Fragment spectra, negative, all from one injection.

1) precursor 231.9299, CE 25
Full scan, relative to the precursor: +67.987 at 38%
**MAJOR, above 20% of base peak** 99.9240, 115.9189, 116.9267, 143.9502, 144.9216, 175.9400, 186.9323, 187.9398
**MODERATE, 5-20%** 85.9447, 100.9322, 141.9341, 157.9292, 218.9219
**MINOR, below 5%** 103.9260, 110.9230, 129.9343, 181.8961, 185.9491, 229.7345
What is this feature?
Reads as inorganic or metal-containing ion. RT = 21.1 min

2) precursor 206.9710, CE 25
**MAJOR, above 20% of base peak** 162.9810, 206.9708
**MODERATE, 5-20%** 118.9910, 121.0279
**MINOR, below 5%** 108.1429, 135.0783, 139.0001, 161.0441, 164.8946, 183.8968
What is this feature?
Reads as inorganic or metal-containing ion. A better scan would help confirm this. RT = 21.1 min

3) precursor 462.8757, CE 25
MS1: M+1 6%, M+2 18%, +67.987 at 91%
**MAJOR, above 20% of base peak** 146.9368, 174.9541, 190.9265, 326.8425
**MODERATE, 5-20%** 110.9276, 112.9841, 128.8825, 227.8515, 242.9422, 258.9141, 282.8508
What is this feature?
Reads as inorganic or metal-containing ion. RT = 21.1 min

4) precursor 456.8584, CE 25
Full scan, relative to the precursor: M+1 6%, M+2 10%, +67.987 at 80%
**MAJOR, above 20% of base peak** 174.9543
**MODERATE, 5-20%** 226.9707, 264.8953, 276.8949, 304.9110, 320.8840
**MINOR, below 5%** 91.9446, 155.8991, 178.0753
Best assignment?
Reads as inorganic or metal-containing ion. RT = 21.1 min

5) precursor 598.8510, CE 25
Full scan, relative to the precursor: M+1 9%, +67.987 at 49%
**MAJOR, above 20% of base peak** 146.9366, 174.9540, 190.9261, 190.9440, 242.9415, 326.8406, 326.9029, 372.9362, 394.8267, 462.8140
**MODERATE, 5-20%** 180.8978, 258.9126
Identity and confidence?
Reads as inorganic or metal-containing ion. RT = 21.1 min

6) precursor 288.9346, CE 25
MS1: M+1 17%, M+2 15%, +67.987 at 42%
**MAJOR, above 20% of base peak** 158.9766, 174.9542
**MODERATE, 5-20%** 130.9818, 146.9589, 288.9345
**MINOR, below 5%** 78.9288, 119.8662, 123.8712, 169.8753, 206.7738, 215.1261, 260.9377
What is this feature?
Reads as inorganic or metal-containing ion. RT = 21.1 min

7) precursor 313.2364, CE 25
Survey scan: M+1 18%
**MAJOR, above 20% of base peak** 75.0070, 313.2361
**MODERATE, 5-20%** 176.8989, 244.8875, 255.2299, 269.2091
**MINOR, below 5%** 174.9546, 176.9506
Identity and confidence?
Best ion formula, uncertain: C18H33O4-. RT = 21.1 min

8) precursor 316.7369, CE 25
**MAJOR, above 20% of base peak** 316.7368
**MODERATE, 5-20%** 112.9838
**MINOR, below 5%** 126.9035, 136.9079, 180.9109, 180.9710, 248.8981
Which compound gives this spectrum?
Reads as inorganic or metal-containing ion. RT = 21.1 min

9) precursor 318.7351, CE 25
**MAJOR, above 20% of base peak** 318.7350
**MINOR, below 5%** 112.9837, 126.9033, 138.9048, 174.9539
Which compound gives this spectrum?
Reads as inorganic or metal-containing ion. RT = 21.1 min

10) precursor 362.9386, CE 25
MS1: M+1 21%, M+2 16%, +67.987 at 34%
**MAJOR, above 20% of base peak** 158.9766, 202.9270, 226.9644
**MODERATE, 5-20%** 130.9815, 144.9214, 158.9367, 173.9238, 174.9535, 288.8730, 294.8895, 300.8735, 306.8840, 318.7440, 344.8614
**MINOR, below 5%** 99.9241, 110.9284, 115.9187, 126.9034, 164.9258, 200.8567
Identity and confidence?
Reads as inorganic or metal-containing ion. RT = 21.1 min

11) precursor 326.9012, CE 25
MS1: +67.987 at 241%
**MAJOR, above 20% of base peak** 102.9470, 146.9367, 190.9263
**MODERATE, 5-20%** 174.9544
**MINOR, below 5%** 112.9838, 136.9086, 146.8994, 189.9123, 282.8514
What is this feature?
Reads as inorganic or metal-containing ion. RT = 21.1 min

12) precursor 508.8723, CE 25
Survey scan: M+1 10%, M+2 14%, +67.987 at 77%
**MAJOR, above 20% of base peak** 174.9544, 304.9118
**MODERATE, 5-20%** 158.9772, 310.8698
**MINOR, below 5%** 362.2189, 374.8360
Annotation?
Reads as inorganic or metal-containing ion. RT = 21.1 min

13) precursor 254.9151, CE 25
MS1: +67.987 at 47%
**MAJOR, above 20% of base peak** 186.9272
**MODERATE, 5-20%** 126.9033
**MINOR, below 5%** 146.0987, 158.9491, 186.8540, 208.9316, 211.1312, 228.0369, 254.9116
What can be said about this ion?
Reads as inorganic or metal-containing ion. RT = 21.1 min

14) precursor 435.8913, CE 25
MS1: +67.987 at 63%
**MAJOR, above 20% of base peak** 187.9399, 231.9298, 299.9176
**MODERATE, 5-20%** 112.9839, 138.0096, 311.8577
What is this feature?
Reads as inorganic or metal-containing ion. RT = 21.1 min

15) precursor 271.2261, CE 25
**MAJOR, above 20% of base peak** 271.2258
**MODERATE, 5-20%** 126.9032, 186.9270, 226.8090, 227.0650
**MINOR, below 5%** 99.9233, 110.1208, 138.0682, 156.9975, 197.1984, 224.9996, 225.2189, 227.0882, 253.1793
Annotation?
Best ion formula, uncertain: C16H31O3-. The spectrum may be mixed. RT = 21.1 min

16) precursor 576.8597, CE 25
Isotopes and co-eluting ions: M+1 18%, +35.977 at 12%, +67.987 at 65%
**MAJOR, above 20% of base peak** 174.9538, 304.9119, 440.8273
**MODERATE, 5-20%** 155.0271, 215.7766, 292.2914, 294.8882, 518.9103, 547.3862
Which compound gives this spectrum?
Reads as inorganic or metal-containing ion. RT = 21.1 min

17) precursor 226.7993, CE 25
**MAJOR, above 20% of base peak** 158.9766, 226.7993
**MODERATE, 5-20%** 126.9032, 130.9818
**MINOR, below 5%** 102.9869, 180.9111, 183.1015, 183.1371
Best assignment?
Reads as inorganic or metal-containing ion. RT = 21.1 min

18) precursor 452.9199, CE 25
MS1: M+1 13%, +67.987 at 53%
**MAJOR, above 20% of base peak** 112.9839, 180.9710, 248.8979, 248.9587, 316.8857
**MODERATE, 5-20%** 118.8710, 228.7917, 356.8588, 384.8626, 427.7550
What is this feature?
Reads as inorganic or metal-containing ion. RT = 21.1 min

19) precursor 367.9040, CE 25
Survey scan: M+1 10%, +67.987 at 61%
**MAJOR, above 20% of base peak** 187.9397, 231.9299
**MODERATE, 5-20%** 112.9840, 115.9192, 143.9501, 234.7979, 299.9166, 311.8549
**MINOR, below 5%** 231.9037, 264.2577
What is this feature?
Reads as inorganic or metal-containing ion. RT = 21.1 min

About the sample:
Sample origin: Mus musculus
MS platform: Thermo Q Exactive Plus Orbitrap
Material: liver
Genotype: wild type
Treatment: normal diet
Method: negative mode, reversed phase C18
Time: 16 weeks
Sample: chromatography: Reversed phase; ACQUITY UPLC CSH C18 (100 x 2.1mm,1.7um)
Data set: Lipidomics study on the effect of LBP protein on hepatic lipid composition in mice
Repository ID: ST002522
